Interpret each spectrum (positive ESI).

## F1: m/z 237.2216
Mz 57.0707 Int 100 C4H9+
Mz 69.0706 Int 40 C5H9+
Mz 71.0862 Int 35 C5H11+
Mz 81.0704 Int 31 C6H9+
Mz 83.0864 Int 46 C6H11+
Mz 95.0860 Int 35 C7H11+
Mz 97.1016 Int 31 C7H13+
Mz 109.1015 Int 37 C8H13+
Mz 116.0534 Int 61
Mz 121.1016 Int 32 C9H13+
Mz 123.1172 Int 23 C9H15+
Mz 135.1172 Int 14 C10H15+
Mz 149.1327 Int 14 C11H17+ (loss of C5H12O)
Mz 157.0885 Int 32
Mz 161.0125 Int 40
Mz 172.1161 Int 45
Mz 173.1190 Int 61
Mz 174.1111 Int 27
Mz 179.0235 Int 24
Mz 219.2109 Int 50
Mz 222.0458 Int 46
Mz 237.2216 Int 71 C16H29O+ (precursor)
Ion C16H29O+, likely [M+H-H2O]+ of C16H30O2; structure open. Observed at 2357 s.

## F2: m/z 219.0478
Mz 53.0393 Int 19 C4H5+
Mz 55.0549 Int 6 C4H7+
Mz 56.9653 Int 6
Mz 57.0706 Int 26
Mz 69.0705 Int 7
Mz 81.0703 Int 8
Mz 84.9602 Int 7
Mz 89.0603 Int 18
Mz 95.0498 Int 35 C6H7O+
Mz 105.0451 Int 6
Mz 121.1010 Int 4
Mz 133.0170 Int 9
Mz 135.1169 Int 5
Mz 141.0008 Int 100 C6H5O2S+ (loss of C6H6)
Mz 156.0438 Int 5
Mz 156.0733 Int 6
Mz 161.0124 Int 32
Mz 174.0851 Int 8
Mz 175.0868 Int 4
Mz 179.0234 Int 18
Mz 191.0592 Int 19
Mz 219.0479 Int 74 C12H11O2S+ (precursor)
[M+H]+ of C12H10O2S; a weak lead is Diphenylsulfone, O=S(=O)(c1ccccc1)c1ccccc1 or something close to it. Observed at 2357 s.
Chance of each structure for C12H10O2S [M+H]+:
  20% Diphenylsulfone, O=S(=O)(c1ccccc1)c1ccccc1
  80% not listed

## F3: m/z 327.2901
Mz 57.0708 Int 41 C4H9+
Mz 62.0608 Int 6
Mz 67.0550 Int 8 C5H7+
Mz 69.0707 Int 29 C5H9+
Mz 71.0862 Int 30 C5H11+
Mz 81.0706 Int 10 C6H9+
Mz 83.0861 Int 28 C6H11+
Mz 85.1019 Int 10 C6H13+
Mz 89.0604 Int 7
Mz 95.0861 Int 42 C7H11+
Mz 97.1018 Int 20 C7H13+
Mz 98.9848 Int 100
Mz 109.1016 Int 30 C8H13+
Mz 111.1177 Int 9 C8H15+
Mz 123.1173 Int 17 C9H15+
Mz 125.1325 Int 6 C9H17+
Mz 127.1124 Int 7 C8H15O+
Mz 137.1329 Int 6 C10H17+
Mz 172.0770 Int 15
Mz 174.9920 Int 10
Mz 296.7374 Int 5
Mz 312.0923 Int 5
Composition C20H39O3+; not identified further. Observed at 2358 s.

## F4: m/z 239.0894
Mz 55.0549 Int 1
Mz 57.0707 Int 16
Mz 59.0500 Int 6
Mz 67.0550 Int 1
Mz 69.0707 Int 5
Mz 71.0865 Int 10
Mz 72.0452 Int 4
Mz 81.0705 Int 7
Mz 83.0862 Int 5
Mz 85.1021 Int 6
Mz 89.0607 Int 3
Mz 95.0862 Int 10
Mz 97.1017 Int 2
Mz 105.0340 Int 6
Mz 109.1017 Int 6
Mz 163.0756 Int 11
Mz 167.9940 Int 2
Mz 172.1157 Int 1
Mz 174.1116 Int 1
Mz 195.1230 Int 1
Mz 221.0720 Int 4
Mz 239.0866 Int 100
Low-mass fragments fit 109.1017 C8H13+, 97.1017 C7H13+, 95.0862 C7H11+, 89.0607 C4H9O2+, 85.1021 C6H13+, 83.0862 C6H11+, 81.0705 C6H9+, 72.0452 C3H6NO+, 71.0865 C5H11+, 69.0707 C5H9+, 67.0550 C5H7+, 59.0500 C3H7O+, 57.0707 C4H9+, 55.0549 C4H7+. Commonly read as 89.0607 (polyethylene glycol unit), though other structures fit. Observed at 2358 s.

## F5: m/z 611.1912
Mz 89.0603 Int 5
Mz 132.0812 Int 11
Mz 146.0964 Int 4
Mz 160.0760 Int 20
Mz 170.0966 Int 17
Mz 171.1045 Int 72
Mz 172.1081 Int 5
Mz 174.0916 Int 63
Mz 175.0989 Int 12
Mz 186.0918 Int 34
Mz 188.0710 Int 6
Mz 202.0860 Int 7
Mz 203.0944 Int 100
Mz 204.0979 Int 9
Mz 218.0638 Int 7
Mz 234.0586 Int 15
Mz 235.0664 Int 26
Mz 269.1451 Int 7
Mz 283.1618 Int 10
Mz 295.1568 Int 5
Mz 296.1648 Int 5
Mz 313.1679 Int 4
Low-mass fragments fit 132.0812 C9H10N+, 89.0603 C4H9O2+. Observed at 2360 s.

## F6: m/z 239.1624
Mz 55.0548 Int 6 C4H7+
Mz 57.0708 Int 100 C4H9+
Mz 59.0501 Int 22 C3H7O+
Mz 67.0552 Int 32 C5H7+
Mz 69.0707 Int 26 C5H9+
Mz 71.0863 Int 63 C5H11+
Mz 72.0452 Int 27
Mz 81.0705 Int 42 C6H9+
Mz 83.0863 Int 37 C6H11+
Mz 85.1020 Int 40 C6H13+
Mz 89.0605 Int 11
Mz 95.0862 Int 56 C7H11+
Mz 97.1018 Int 14 C7H13+
Mz 105.0343 Int 44
Mz 109.1019 Int 32 C8H13+
Mz 119.9111 Int 6
Mz 151.1219 Int 5
Mz 163.0761 Int 60
Mz 167.9942 Int 6
Mz 221.0720 Int 27
Mz 222.0414 Int 12
Mz 239.1609 Int 42 C12H24NaO3+ (precursor)
Tentative composition C12H24NaO3+. This spectrum alone may not be enough to confirm it. Observed at 2360 s.

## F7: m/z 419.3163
Mz 71.0863 Int 71 C5H11+
Mz 85.1020 Int 40 C6H13+
Mz 95.0857 Int 5 C7H11+
Mz 109.1019 Int 6 C8H13+
Mz 116.0531 Int 6
Mz 119.0857 Int 21 C9H11+
Mz 123.0811 Int 6 C8H11O+
Mz 149.0236 Int 100 C8H5O3+
Mz 172.1150 Int 6
Mz 178.8639 Int 4
Mz 190.9534 Int 5
Mz 260.1591 Int 5
Mz 284.0584 Int 5
Mz 339.2872 Int 8
Mz 379.1827 Int 5
Likely Diisononyl phthalate, CC(C)CCCCCCOC(=O)c1ccccc1C(=O)OCCCCCCC(C)C or a close isomer (C26H42O4, [M+H]+). Observed at 2360 s.
Chance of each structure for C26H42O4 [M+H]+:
  20% Diisononyl phthalate, CC(C)CCCCCCOC(=O)c1ccccc1C(=O)OCCCCCCC(C)C
  9% Bis(3,5,5-trimethylhexyl) phthalate, CC(CCOC(=O)c1ccccc1C(=O)OCCC(C)CC(C)(C)C)CC(C)(C)C
  5% bis(2,4-dimethylheptyl) benzene-1,2-dicarboxylate, CCCC(C)CC(C)COC(=O)c1ccccc1C(=O)OCC(C)CC(C)CCC
  4% Dinonyl phthalate, CCCCCCCCCOC(=O)c1ccccc1C(=O)OCCCCCCCCC
  62% not listed

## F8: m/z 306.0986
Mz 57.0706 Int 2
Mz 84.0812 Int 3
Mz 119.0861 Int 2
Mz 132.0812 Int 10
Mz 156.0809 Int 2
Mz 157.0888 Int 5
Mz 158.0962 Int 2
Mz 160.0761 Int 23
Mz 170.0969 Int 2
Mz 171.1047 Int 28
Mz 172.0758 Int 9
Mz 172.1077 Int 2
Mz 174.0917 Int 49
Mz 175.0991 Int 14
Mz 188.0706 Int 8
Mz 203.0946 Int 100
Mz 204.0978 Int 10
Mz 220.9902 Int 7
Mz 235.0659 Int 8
Tentative formulas, best first: C15H16NO6+ (61% of fragment height). Low-mass fragments fit 132.0812 C9H10N+. Observed at 2361 s.

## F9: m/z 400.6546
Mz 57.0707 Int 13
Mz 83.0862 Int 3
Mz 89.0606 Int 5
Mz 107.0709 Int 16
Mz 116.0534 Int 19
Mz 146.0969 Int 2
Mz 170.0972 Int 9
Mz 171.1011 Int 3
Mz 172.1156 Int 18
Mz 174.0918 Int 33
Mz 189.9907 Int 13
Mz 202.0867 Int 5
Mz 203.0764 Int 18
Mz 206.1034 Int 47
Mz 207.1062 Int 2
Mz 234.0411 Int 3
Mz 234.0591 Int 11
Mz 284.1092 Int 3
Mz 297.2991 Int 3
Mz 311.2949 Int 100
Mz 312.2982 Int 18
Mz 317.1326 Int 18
Low-mass fragments fit 107.0709 C4H11O3+, 89.0606 C4H9O2+, 57.0707 C4H9+. Observed at 2362 s.

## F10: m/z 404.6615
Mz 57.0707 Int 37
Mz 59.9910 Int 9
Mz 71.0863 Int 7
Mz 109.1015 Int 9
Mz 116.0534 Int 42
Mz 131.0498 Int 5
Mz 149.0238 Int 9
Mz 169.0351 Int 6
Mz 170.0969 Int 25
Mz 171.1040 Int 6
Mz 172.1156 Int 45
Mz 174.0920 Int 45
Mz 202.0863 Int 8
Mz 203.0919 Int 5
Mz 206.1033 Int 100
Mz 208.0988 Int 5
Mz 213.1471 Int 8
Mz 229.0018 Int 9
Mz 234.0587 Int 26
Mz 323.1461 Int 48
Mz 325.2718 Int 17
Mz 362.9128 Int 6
Low-mass fragments fit 109.1015 C8H13+, 71.0863 C5H11+, 57.0707 C4H9+. Observed at 2362 s.

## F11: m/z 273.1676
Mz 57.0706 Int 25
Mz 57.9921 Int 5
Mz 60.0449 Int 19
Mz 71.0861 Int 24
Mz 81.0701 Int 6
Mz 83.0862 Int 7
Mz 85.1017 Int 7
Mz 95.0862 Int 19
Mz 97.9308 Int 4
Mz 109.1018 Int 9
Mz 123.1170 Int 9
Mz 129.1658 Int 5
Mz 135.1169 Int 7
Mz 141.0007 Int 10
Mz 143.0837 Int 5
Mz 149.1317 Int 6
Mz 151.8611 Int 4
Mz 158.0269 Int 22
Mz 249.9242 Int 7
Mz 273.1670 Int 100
Low-mass fragments fit 135.1169 C10H15+, 123.1170 C9H15+, 109.1018 C8H13+, 95.0862 C7H11+, 85.1017 C6H13+, 83.0862 C6H11+, 81.0701 C6H9+, 71.0861 C5H11+, 60.0449 C2H6NO+, 57.0706 C4H9+. Observed at 2363 s.

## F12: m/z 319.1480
Mz 84.0815 Int 14 C5H10N+ tetrahydropyridinium (piperidine type)
Mz 157.0889 Int 10 C11H11N+•
Mz 170.0964 Int 2
Mz 171.1042 Int 6
Mz 172.0759 Int 29 C11H10NO+
Mz 173.0798 Int 2
Mz 174.0919 Int 2
Mz 221.0508 Int 1
Mz 304.1245 Int 3
Mz 319.1479 Int 100 C17H23N2O2S+ (precursor)
Likely N,N-dimethyl-5-piperidin-1-ylsulfonylnaphthalen-1-amine, CN(C)c1cccc2c(S(=O)(=O)N3CCCCC3)cccc12 (C17H22N2O2S, [M+H]+). Likely class: Naphthalenes. Observed at 2366 s.
Chance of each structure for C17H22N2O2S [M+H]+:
  74% N,N-dimethyl-5-piperidin-1-ylsulfonylnaphthalen-1-amine, CN(C)c1cccc2c(S(=O)(=O)N3CCCCC3)cccc12
  26% not listed

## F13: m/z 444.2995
Mz 71.0863 Int 21 C5H11+
Mz 81.0707 Int 7 C6H9+
Mz 85.1019 Int 24 C6H13+
Mz 89.0603 Int 100 C4H9O2+
Mz 91.0582 Int 18 C4H11S+
Mz 97.1021 Int 5 C7H13+
Mz 111.0452 Int 4 C6H7O2+
Mz 133.0867 Int 38 C6H13O3+
Mz 151.0968 Int 97 C6H15O4+
Mz 156.0083 Int 6
Mz 311.2954 Int 32
Mz 347.3163 Int 11 C20H43O4+ (loss of H3NO3S)
Mz 359.0284 Int 33
Mz 377.7431 Int 5
Ion C20H46NO7S+, likely [M+NH4]+ of C20H42O7S; structure open. Observed at 2366 s.
Chance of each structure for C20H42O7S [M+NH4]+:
  37% 2-[2-(2-tetradecoxyethoxy)ethoxy]ethyl hydrogen sulfate, CCCCCCCCCCCCCCOCCOCCOCCOS(=O)(=O)O
  63% not listed

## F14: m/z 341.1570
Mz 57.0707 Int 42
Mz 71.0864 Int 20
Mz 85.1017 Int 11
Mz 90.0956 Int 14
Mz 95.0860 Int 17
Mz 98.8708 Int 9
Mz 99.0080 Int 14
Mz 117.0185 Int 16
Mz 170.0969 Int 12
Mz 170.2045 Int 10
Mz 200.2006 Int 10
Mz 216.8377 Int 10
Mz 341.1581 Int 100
Tentative formulas, best first: C15H26NaO7+ (57% of fragment height); C12H25N2O9+ (65% of fragment height). Low-mass fragments fit 99.0080 C4H3O3+, 95.0860 C7H11+, 85.1017 C6H13+, 71.0864 C5H11+, 57.0707 C4H9+. Observed at 2367 s.

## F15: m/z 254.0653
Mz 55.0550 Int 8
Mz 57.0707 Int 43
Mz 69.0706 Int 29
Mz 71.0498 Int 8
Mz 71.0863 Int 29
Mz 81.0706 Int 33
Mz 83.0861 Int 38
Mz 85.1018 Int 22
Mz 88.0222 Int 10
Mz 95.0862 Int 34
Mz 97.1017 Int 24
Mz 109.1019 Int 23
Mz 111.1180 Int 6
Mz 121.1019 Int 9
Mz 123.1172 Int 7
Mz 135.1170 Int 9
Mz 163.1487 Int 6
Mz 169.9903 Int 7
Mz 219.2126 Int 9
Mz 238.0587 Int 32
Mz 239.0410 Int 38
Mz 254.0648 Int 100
Low-mass fragments fit 95.0862 C7H11+, 81.0706 C6H9+, 71.0863 C5H11+, 71.0498 C4H7O+, 69.0706 C5H9+, 57.0707 C4H9+, 55.0550 C4H7+. Observed at 2367 s.

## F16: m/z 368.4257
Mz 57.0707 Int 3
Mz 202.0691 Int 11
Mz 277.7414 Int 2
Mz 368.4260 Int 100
Tentative composition C25H54N+. Observed at 2369 s.

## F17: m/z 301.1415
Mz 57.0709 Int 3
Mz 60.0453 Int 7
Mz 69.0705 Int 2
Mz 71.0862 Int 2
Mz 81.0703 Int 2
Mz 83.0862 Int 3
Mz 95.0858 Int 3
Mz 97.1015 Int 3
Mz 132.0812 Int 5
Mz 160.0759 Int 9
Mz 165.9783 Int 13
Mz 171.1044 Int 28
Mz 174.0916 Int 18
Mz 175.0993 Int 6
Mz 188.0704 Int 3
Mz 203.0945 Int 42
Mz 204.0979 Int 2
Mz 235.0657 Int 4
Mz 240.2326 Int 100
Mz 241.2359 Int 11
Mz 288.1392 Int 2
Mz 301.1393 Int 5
Composition C16H22NaO4+; not identified further. This ion alone may not settle the call. Much of the strong signal is not assigned to this ion. Observed at 2369 s.

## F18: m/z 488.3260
Mz 50.0098 Int 3
Mz 57.0707 Int 28 C4H9+
Mz 69.0707 Int 4 C5H9+
Mz 71.0865 Int 24 C5H11+
Mz 83.0858 Int 3
Mz 85.1018 Int 13 C6H13+
Mz 85.8827 Int 2
Mz 87.0446 Int 3
Mz 88.0221 Int 2
Mz 89.0604 Int 100 C4H9O2+
Mz 95.0860 Int 4
Mz 107.0708 Int 12 C4H11O3+
Mz 111.0920 Int 5
Mz 132.1436 Int 2
Mz 133.0862 Int 42 C6H13O3+
Mz 151.0966 Int 4 C6H15O4+
Mz 174.0918 Int 4
Mz 177.1125 Int 11 C8H17O4+
Mz 195.1231 Int 26 C8H19O5+
Mz 229.1408 Int 3
Mz 299.1108 Int 4
Mz 391.3441 Int 4
[M+NH4]+ of C22H46O8S; a weak lead is CCCCCCCCCCCCCCOCCOCCOCCOCCOS(=O)(=O)O or something close to it. Observed at 2370 s.
Chance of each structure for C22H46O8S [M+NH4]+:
  37% CCCCCCCCCCCCCCOCCOCCOCCOCCOS(=O)(=O)O
  63% not listed

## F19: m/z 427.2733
Mz 54.9434 Int 3
Mz 57.0708 Int 30 C4H9+
Mz 69.0706 Int 5 C5H9+
Mz 71.0865 Int 25 C5H11+
Mz 75.0171 Int 3
Mz 81.0703 Int 6 C6H9+
Mz 83.0861 Int 5 C6H11+
Mz 85.1016 Int 17 C6H13+
Mz 89.0604 Int 77 C4H9O2+
Mz 98.9849 Int 6
Mz 109.1018 Int 7 C8H13+
Mz 111.0444 Int 5 C6H7O2+
Mz 129.0543 Int 4
Mz 133.0862 Int 8 C6H13O3+
Mz 151.0966 Int 22 C6H15O4+
Mz 169.0347 Int 6 C4H9O7+
Mz 229.0006 Int 5
Mz 311.2936 Int 5
Mz 315.1590 Int 4
Mz 324.3268 Int 100
Mz 325.3308 Int 8
Mz 329.6759 Int 4
Tentative composition C20H43O7S+. Likely class: Organic sulfuric acids and derivatives. Observed at 2370 s.

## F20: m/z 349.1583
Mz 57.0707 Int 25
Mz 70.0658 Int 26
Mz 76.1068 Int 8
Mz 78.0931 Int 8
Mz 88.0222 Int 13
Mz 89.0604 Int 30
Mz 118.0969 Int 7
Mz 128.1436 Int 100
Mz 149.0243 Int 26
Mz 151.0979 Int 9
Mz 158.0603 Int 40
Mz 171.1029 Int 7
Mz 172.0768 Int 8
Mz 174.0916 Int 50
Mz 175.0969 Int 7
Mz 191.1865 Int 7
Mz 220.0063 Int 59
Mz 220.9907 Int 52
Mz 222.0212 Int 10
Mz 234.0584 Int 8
Low-mass fragments fit 128.1436 C8H18N+, 89.0604 C4H9O2+, 70.0658 C4H8N+, 57.0707 C4H9+. Commonly read as 89.0604 (polyethylene glycol unit), 70.0658 (proline immonium), though other structures fit. Observed at 2371 s.

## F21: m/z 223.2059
Mz 57.0707 Int 17 C4H9+
Mz 69.0707 Int 26 C5H9+
Mz 71.0863 Int 6 C5H11+
Mz 73.0654 Int 4 C4H9O+
Mz 81.0706 Int 18 C6H9+
Mz 83.0864 Int 23 C6H11+
Mz 95.0860 Int 20 C7H11+
Mz 97.1016 Int 13 C7H13+
Mz 107.0865 Int 6 C8H11+
Mz 109.1015 Int 15 C8H13+
Mz 111.0809 Int 5 C7H11O+
Mz 121.1016 Int 22 C9H13+
Mz 123.1174 Int 15 C9H15+
Mz 135.1171 Int 18 C10H15+ (loss of C5H12O)
Mz 143.0732 Int 4
Mz 149.0236 Int 100
Mz 149.1326 Int 8 C11H17+ (loss of C4H10O)
Mz 167.9941 Int 16
Mz 177.0552 Int 40
Mz 187.1481 Int 4
Mz 205.1957 Int 32 C15H25+ (loss of H2O)
Mz 223.2058 Int 45 C15H27O+ (precursor)
Composition C15H27O+; not identified further. Observed at 2371 s.

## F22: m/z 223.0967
Mz 56.9657 Int 6
Mz 57.0706 Int 5 C4H9+
Mz 69.0706 Int 7 C5H9+
Mz 83.0864 Int 8 C6H11+
Mz 95.0862 Int 8 C7H11+
Mz 97.1018 Int 15
Mz 107.0863 Int 6 C8H11+
Mz 109.1016 Int 4 C8H13+
Mz 121.1015 Int 14 C9H13+
Mz 135.1170 Int 8 C10H15+ (loss of C2O4)
Mz 149.0236 Int 100 C8H5O3+ (loss of C4H10O)
Mz 149.1328 Int 8
Mz 163.1487 Int 4
Mz 167.9934 Int 7
Mz 177.0548 Int 22 C10H9O3+ (loss of C2H6O)
Mz 205.1957 Int 28
Likely Diethyl phthalate, CCOC(=O)c1ccccc1C(=O)OCC or a close isomer (C12H14O4, [M+H]+). Observed at 2371 s.
Chance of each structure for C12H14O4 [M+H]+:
  43% Diethyl phthalate, CCOC(=O)c1ccccc1C(=O)OCC
  57% not listed

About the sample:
Source given for the study: environmental samples
Method: amino acid targeted analysis
Material: fracking fluid
Project: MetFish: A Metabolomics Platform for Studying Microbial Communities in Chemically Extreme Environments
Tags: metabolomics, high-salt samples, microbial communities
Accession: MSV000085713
